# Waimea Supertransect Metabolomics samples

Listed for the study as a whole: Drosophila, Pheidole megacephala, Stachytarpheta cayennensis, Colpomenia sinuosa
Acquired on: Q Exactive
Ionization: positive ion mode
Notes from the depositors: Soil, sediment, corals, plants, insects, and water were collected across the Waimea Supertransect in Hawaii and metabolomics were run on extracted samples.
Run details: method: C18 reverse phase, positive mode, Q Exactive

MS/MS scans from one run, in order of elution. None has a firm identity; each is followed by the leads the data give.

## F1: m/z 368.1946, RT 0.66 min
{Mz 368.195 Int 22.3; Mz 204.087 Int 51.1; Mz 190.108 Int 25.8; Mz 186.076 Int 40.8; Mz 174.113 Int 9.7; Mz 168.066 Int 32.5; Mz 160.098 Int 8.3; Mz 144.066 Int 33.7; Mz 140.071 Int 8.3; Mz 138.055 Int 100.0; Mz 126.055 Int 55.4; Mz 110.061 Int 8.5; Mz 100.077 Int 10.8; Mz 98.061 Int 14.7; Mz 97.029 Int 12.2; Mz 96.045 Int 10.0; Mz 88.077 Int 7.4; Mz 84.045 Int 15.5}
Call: Small ions: 174.113 C8H16NO3+, 160.098 C7H14NO3+, 144.066 C6H10NO3+, 140.071 C7H10NO2+, 110.061 C6H8NO+, 100.077 C5H10NO+, 98.061 C5H8NO+, 96.045 C5H6NO+, 88.077 C4H10NO+, 84.045 C4H6NO+.

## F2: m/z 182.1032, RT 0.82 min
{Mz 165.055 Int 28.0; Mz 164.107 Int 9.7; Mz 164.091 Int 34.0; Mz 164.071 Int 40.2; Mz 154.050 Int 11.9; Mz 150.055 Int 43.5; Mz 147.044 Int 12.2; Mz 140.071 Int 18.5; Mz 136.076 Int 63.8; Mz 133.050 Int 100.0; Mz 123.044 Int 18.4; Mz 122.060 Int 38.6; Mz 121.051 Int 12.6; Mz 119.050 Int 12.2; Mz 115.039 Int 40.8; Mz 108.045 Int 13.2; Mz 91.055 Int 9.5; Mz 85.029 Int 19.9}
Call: Unassigned.

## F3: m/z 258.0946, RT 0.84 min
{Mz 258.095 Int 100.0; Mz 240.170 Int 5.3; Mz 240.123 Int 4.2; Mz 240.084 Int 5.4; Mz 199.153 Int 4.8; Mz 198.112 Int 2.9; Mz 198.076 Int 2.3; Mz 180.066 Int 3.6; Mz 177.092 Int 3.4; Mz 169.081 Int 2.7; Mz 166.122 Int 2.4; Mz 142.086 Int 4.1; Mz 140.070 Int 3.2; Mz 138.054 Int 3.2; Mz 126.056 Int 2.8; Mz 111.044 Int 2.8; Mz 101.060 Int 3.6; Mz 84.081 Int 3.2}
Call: [M+Na]+ of C9H17NO6; probably Methyl 2-acetamido-2-deoxy-glucopyranoside, COC1OC(CO)C(O)C(O)C1NC(C)=O or a near isomer. Class: Organooxygen compounds. Another ion of the same compound would help confirm this. Estimated probability 0.72.
Assigned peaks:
  84.081 = C5H10N+
  101.060 = C5H9O2+
  111.044 = C6H7O2+
  126.056 = C6H8NO2+
  140.070 = C7H10NO2+
  142.086 = C7H12NO2+
  180.066 = C9H10NO3+ (loss of H7NaO3)
  198.076 = C9H12NO4+ (loss of H5NaO2)
  240.084 = C9H15NNaO5+ (loss of H2O)
  258.095 = precursor
